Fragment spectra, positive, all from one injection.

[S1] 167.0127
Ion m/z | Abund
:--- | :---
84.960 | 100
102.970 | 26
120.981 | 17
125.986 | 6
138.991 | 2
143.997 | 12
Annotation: Reads as inorganic or metal-containing ion. Retention time: 8.8 min.

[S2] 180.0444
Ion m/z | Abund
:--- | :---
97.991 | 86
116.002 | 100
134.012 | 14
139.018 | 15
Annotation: Reads as calcium adduct ion (CaC6H10N3O+). Retention time: 8.8 min.

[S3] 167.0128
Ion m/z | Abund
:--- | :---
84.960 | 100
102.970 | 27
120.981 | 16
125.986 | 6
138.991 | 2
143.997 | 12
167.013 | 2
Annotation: Reads as inorganic or metal-containing ion. Retention time: 8.9 min.

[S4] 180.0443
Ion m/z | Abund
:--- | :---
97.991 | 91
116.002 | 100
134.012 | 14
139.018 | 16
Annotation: Reads as calcium adduct ion (CaC6H10N3O+). Retention time: 8.9 min.

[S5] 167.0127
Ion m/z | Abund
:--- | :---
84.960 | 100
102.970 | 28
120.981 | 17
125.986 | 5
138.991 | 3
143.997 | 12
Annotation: Reads as inorganic or metal-containing ion. Retention time: 9.0 min.

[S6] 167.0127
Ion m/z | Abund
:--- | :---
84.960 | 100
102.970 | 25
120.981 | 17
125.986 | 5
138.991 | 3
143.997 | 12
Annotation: Reads as inorganic or metal-containing ion. Retention time: 9.1 min.

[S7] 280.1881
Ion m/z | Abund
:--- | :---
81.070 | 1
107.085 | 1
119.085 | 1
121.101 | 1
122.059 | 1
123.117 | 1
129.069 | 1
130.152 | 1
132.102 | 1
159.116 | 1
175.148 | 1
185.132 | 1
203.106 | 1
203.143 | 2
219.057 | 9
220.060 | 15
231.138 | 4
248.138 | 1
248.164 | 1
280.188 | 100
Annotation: Composition C14H27NNaO3+; not identified further. Another ion of the same compound would help confirm this. Retention time: 9.1 min.

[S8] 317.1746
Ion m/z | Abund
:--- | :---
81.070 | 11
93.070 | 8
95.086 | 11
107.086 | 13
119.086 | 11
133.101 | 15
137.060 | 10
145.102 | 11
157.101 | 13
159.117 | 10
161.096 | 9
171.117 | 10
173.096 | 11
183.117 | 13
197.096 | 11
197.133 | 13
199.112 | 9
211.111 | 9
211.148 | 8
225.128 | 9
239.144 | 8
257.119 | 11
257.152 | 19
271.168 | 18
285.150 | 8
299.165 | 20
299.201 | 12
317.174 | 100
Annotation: Likely formula C19H24O4 ([M+H]+, ion C19H25O4+). Retention time: 9.2 min.
Annotated peaks: m/z 81.070 C6H9+; m/z 93.070 C7H9+; m/z 95.086 C7H11+; m/z 107.086 C8H11+; m/z 119.086 C9H11+; m/z 133.101 C10H13+; m/z 137.060 C8H9O2+; m/z 145.102 C11H13+; m/z 157.101 C12H13+; m/z 159.117 C12H15+; m/z 161.096 C11H13O+; m/z 171.117 C13H15+; m/z 173.096 C12H13O+; m/z 183.117 C14H15+; m/z 197.096 C14H13O+; m/z 197.133 C15H17+; m/z 199.112 C14H15O+; m/z 211.148 C16H19+; m/z 225.128 C16H17O+ (C3H8O3 lost); m/z 239.144 C17H19O+ (C2H6O3 lost); m/z 271.168 C18H23O2+ (CH2O2 lost); m/z 299.165 C19H23O3+ (H2O lost); m/z 317.174 C19H25O4+ (precursor)

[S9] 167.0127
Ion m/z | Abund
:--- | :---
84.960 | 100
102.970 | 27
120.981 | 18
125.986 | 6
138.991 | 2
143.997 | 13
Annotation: Reads as inorganic or metal-containing ion. Retention time: 9.3 min.

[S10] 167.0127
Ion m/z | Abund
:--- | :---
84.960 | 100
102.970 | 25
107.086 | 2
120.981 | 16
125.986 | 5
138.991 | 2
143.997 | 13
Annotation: Reads as inorganic or metal-containing ion. Retention time: 9.4 min.

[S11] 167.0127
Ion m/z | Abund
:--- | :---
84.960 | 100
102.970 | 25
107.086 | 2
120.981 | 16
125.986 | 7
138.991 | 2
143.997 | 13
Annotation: Reads as inorganic or metal-containing ion. Retention time: 9.5 min.

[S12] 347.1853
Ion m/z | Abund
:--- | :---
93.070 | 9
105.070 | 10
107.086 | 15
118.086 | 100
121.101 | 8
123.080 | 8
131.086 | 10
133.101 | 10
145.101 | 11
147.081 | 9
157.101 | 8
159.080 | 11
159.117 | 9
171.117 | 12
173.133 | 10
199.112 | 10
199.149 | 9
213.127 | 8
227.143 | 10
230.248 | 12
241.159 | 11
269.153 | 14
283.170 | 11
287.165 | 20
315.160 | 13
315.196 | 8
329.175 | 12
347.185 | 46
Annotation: Composition C20H27O5+; not identified further. Retention time: 9.5 min.
Annotated peaks: m/z 93.070 C7H9+; m/z 105.070 C8H9+; m/z 107.086 C8H11+; m/z 121.101 C9H13+; m/z 123.080 C8H11O+; m/z 131.086 C10H11+; m/z 133.101 C10H13+; m/z 145.101 C11H13+; m/z 147.081 C10H11O+; m/z 157.101 C12H13+; m/z 159.080 C11H11O+; m/z 159.117 C12H15+; m/z 171.117 C13H15+; m/z 173.133 C13H17+; m/z 199.112 C14H15O+; m/z 199.149 C15H19+; m/z 213.127 C15H17O+; m/z 227.143 C16H19O+; m/z 241.159 C17H21O+; m/z 269.153 C18H21O2+ (C2H6O3 lost); m/z 283.170 C19H23O2+ (CH2O2 + H2O lost); m/z 287.165 C18H23O3+ (C2H4O2 lost); m/z 315.160 C19H23O4+ (CH4O lost); m/z 329.175 C20H25O4+ (H2O lost); m/z 347.185 C20H27O5+ (precursor)

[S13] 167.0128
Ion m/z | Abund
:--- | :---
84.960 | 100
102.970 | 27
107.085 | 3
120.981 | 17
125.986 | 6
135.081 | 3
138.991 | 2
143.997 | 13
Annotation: Reads as inorganic or metal-containing ion. Retention time: 9.6 min.

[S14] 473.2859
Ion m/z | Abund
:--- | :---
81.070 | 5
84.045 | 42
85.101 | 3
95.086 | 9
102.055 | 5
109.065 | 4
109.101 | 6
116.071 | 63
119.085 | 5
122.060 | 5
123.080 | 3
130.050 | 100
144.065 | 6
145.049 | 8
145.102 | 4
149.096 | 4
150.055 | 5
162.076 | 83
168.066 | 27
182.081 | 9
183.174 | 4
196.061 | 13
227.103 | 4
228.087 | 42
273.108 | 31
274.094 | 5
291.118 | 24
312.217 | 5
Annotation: Tentative composition C23H41N2O8+. Retention time: 9.6 min.
Annotated peaks: m/z 81.070 C6H9+; m/z 84.045 C4H6NO+; m/z 95.086 C7H11+; m/z 102.055 C4H8NO2+; m/z 109.065 C7H9O+; m/z 109.101 C8H13+; m/z 116.071 C5H10NO2+; m/z 119.085 C9H11+; m/z 122.060 C7H8NO+; m/z 130.050 C5H8NO3+; m/z 144.065 C6H10NO3+; m/z 145.049 C6H9O4+; m/z 145.102 C11H13+; m/z 150.055 C8H8NO2+; m/z 162.076 C6H12NO4+; m/z 168.066 C8H10NO3+; m/z 182.081 C9H12NO3+; m/z 196.061 C9H10NO4+; m/z 227.103 C10H15N2O4+; m/z 228.087 C10H14NO5+; m/z 273.108 C11H17N2O6+; m/z 291.118 C11H19N2O7+; m/z 312.217 C17H30NO4+

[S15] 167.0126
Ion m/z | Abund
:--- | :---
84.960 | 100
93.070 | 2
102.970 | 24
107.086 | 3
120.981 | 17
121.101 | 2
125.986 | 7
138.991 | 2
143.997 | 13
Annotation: Reads as inorganic or metal-containing ion. Retention time: 9.7 min.

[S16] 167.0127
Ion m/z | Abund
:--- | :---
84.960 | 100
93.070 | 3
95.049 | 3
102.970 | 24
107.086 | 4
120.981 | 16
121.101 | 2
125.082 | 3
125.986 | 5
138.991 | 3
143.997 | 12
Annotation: Reads as inorganic or metal-containing ion. Retention time: 9.9 min.

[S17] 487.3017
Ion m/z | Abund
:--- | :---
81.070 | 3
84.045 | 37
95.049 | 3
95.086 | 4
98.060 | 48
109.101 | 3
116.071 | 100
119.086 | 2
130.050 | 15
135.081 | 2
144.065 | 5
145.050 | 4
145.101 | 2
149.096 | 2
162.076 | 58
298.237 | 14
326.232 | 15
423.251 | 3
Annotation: Tentatively CCCCCCCCCCCC(=O)NC(CCC(=O)NC(CCCCC(=O)O)C(=O)O)C(=O)O or a related isomer (C24H42N2O8, [M+H]+). Likely class: Carboxylic acids and derivatives. A better scan would help confirm this. Retention time: 10.1 min.
Annotated peaks: m/z 84.045 C4H6NO+; m/z 95.086 C7H11+; m/z 98.060 C5H8NO+; m/z 116.071 C5H10NO2+; m/z 130.050 C5H8NO3+; m/z 144.065 C6H10NO3+; m/z 145.050 C6H9O4+; m/z 162.076 C6H12NO4+; m/z 298.237 C17H32NO3+; m/z 326.232 C18H32NO4+

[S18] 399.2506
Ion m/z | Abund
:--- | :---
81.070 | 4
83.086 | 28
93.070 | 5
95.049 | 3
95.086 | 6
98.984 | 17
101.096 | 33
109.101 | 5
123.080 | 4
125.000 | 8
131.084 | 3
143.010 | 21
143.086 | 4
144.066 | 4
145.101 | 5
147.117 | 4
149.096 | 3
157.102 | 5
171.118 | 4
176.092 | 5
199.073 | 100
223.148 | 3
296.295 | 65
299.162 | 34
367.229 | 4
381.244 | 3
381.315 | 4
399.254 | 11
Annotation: [M+H]+ of C18H39O7P, probably Tri(butoxyethyl)phosphate, CCCCOCCOP(=O)(OCCOCCCC)OCCOCCCC. Likely class: Organic phosphoric acids and derivatives. Retention time: 10.5 min.
Possible structures for C18H39O7P [M+H]+ (probability): Tri(butoxyethyl)phosphate, CCCCOCCOP(=O)(OCCOCCCC)OCCOCCCC: 0.89; none of these: 0.11
Annotated peaks: m/z 81.070 C6H9+; m/z 83.086 C6H11+; m/z 93.070 C7H9+; m/z 95.086 C7H11+; m/z 98.984 H4O4P+; m/z 101.096 C6H13O+ (*CCOCCCC); m/z 109.101 C8H13+; m/z 125.000 C2H6O4P+; m/z 143.010 C2H8O5P+; m/z 143.086 C11H11+; m/z 145.101 C11H13+; m/z 157.102 C12H13+; m/z 171.118 C13H15+; m/z 199.073 C6H16O5P+; m/z 299.162 C12H28O6P+ (*OP(=O)(OCCOCCCC)OCCOCCCC); m/z 399.254 C18H40O7P+ (precursor)

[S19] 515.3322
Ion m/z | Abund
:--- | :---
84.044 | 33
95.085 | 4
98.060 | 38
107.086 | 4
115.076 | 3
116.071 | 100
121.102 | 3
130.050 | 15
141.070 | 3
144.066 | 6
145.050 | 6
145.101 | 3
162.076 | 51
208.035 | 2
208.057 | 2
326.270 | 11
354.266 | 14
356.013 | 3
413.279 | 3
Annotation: Likely formula C26H46N2O8 ([M+H]+, ion C26H47N2O8+). Likely class: Carboxylic acids and derivatives. A better scan would help confirm this. Retention time: 10.6 min.
Annotated peaks: m/z 84.044 C4H6NO+; m/z 98.060 C5H8NO+; m/z 107.086 C8H11+; m/z 116.071 C5H10NO2+; m/z 130.050 C5H8NO3+; m/z 144.066 C6H10NO3+; m/z 145.050 C6H9O4+; m/z 162.076 C6H12NO4+; m/z 326.270 C19H36NO3+; m/z 354.266 C23H34N2O+•

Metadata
Source given for the study: environmental samples
Acquired on: Q Exactive
Preparation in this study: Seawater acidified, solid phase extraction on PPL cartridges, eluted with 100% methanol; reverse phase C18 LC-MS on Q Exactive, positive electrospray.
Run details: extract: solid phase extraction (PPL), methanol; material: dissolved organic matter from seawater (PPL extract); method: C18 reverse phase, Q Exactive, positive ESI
Data set: Lab ETNP 2017 and 2018
